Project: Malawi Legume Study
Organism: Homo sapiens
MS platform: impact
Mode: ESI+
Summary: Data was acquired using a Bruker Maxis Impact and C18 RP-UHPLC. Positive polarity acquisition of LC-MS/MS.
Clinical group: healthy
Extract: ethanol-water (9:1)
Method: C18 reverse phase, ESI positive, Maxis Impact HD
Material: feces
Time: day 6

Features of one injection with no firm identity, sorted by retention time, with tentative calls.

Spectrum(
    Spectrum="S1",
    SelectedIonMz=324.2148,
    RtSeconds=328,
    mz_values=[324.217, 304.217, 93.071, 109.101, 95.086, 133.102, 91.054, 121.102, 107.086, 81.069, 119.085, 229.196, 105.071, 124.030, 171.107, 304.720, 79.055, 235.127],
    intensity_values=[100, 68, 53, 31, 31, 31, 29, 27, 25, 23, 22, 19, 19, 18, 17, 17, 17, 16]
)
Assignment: Fragments with one fitting formula: 121.102 C9H13+, 107.086 C8H11+, 105.071 C8H9+, 95.086 C7H11+, 93.071 C7H9+, 79.055 C6H7+.

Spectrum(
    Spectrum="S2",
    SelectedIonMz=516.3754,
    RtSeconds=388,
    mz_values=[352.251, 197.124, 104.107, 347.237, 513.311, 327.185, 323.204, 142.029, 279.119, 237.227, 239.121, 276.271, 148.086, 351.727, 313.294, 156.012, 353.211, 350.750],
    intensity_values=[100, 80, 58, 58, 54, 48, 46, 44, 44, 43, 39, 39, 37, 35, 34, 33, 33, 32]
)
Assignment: Mass differences fit C8H13NO5 to 313.294. Fragments with one fitting formula: 104.107 C5H14NO+.

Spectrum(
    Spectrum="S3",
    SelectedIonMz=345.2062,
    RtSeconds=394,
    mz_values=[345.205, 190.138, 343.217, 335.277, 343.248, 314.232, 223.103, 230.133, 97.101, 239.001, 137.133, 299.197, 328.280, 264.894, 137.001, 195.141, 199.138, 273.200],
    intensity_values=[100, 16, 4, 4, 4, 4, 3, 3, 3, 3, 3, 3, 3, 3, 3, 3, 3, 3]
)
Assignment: Tentative composition C19H30NaO4+. Another ion of the same compound would help confirm this.

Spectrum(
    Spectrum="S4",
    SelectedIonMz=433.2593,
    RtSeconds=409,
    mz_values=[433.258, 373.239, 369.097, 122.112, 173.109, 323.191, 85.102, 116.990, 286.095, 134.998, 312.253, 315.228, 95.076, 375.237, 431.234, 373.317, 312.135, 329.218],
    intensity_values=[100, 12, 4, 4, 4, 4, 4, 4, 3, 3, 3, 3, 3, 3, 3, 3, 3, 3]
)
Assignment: Mass differences fit C2H4O2 to 373.239. Fragments with one fitting formula: 85.102 C6H13+.

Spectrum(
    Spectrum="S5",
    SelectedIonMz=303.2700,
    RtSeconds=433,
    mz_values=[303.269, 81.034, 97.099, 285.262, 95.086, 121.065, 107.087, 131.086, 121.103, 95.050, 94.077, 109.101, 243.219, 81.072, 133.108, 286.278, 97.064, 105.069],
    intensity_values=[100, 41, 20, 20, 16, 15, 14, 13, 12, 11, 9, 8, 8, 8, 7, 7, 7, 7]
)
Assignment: Tentative composition C21H35O+.
Annotated peaks: 81.034 = C5H5O+; 95.050 = C6H7O+; 95.086 = C7H11+; 97.064 = C6H9O+; 107.087 = C8H11+ (C13H24O lost); 121.065 = C8H9O+ (C13H26 lost); 121.103 = C9H13+ (C12H22O lost); 131.086 = C10H11+ (C11H24O lost); 303.269 = precursor

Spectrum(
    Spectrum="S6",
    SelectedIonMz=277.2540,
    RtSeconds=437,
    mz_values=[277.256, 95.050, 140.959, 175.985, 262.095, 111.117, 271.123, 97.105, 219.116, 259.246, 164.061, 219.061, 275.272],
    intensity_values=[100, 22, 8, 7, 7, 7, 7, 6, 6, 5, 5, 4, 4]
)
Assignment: Tentative composition C19H33O+.

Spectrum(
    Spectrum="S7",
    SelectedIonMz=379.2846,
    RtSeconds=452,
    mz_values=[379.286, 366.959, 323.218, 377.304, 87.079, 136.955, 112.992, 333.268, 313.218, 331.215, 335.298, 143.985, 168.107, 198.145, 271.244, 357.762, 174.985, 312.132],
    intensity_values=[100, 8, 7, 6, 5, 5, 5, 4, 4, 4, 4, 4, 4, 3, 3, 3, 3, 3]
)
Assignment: Tentative composition C21H40NaO4+. A better scan would help confirm this.
